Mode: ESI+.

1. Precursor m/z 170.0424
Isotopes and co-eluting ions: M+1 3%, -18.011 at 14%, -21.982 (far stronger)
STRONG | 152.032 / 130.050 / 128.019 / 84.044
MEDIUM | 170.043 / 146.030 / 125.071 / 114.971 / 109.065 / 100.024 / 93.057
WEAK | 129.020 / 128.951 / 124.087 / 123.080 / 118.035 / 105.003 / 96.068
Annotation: [M+Na]+ of C5H9NO4; best candidate, uncertain: glutamic acid, NC(CCC(=O)O)C(=O)O. Eluted at 1.7 min. Energy setting: 25.

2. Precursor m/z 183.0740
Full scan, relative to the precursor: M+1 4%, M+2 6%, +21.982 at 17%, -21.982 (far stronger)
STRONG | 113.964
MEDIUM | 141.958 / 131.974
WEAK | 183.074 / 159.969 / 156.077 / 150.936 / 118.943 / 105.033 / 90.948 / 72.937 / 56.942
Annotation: The ion is C6H12N2NaO3+. Another ion of the same compound would help confirm this. Much of the strong signal is not assigned to this ion. Eluted at 1.7 min. Energy setting: 25.

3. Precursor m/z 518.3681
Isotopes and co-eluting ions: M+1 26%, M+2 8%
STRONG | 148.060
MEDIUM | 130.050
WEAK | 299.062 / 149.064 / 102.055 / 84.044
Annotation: Formula candidates: C27H52NO8+, score 0.85. If C27H52NO8+: assigned ions: 148.060 C5H10NO4+, 130.050 C5H8NO3+, 102.055 C4H8NO2+, 84.044 C4H6NO+. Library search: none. Eluted at 1.8 min. Energy setting: 25.

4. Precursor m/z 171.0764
STRONG | 130.050 [C5H8NO3+ (C2H3N lost)] / 84.045 [C4H6NO+ (C3H5NO2 lost)]
MEDIUM | 171.076 [precursor] / 125.071 [C6H9N2O+ (CH2O2 lost)]
WEAK | 96.068 / 89.071 [C3H9N2O+ (C4H2O2 lost)] / 72.045 [C3H6NO+ (C4H5NO2 lost)]
Annotation: [M+H-H2O]+ of C7H12N2O4; best candidate, uncertain: Aceglutamide, CC(=O)NC(CCC(N)=O)C(=O)O. Class: Carboxylic acids and derivatives. Eluted at 1.8 min. Energy setting: 25.
Possible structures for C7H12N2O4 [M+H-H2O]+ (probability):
  Aceglutamide, CC(=O)NC(CCC(N)=O)C(=O)O 56%
  none of these 44%

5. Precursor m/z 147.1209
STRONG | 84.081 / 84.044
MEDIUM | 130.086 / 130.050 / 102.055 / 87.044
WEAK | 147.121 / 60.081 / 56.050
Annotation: The ion is C7H16NO2+. The selected precursor is its M+1 isotope peak. The spectrum may be mixed. Eluted at 1.7 min. Energy setting: 25.

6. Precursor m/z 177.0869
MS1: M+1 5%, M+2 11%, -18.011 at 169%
STRONG | 159.076 [C6H11N2O3+ (H2O lost)] / 113.071 [C5H9N2O+ (CH2O2 + H2O lost)] / 70.065 [C4H8N+]
MEDIUM | 106.050 [C3H8NO3+ (C3H5NO lost)]
WEAK | 177.087 [precursor] / 160.080 / 120.066 / 116.071 [C5H10NO2+ (CH3NO2 lost)] / 115.087 [C5H11N2O+ (CH2O3 lost)] / 114.971 / 114.074 / 114.055 [C5H8NO2+ (CH5NO2 lost)] / 71.069 / 60.045 [C2H6NO+]
Annotation: [M+H]+ of C6H12N2O4; best candidate, uncertain: 2-amino-5-(carboxyamino)pentanoic acid, NC(CCCNC(=O)O)C(=O)O. Class: Carboxylic acids and derivatives. Eluted at 1.7 min. Energy setting: 25.
Possible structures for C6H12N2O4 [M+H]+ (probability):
  2-amino-5-(carboxyamino)pentanoic acid, NC(CCCNC(=O)O)C(=O)O 61%
  [3-(carboxyamino)-2-methylpropyl]carbamic acid, CC(CNC(=O)O)CNC(=O)O 3%
  none of these 36%

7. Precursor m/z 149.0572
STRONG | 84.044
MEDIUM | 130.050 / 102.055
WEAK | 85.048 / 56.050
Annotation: Low-mass fragments fit 102.055 C4H8NO2+, 84.044 C4H6NO+, 56.050 C3H6N+. Often a marker: 84.044 (glutamate or glutamine fragment); isomers are possible. No confident formula. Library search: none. The spectrum may be mixed. Eluted at 1.9 min. Energy setting: 25.

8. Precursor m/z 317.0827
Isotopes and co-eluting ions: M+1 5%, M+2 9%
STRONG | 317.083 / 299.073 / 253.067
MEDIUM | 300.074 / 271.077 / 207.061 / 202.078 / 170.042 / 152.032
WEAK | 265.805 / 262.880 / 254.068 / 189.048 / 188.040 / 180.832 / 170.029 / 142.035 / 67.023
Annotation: Mass differences fit H2O to 299.073, CH2O2 to 271.077, CH2O2 + H2O to 253.067. No confident formula. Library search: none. Eluted at 1.8 min. Energy setting: 25.

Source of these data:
Organism: Homo sapiens
Acquired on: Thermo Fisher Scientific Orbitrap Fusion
Sample metadata: material: infant stool; clinical group: maternal vitamin D sufficient (25-D >45 ng/mL); extract: methanol; sample source: Infant Stool MS Ionization; chromatography: Reversed phase; Phenomenex Luna C18 (100 mm x 1 mm, 3-micron, 100 angstrom Pore); vitamin d status: High
Project: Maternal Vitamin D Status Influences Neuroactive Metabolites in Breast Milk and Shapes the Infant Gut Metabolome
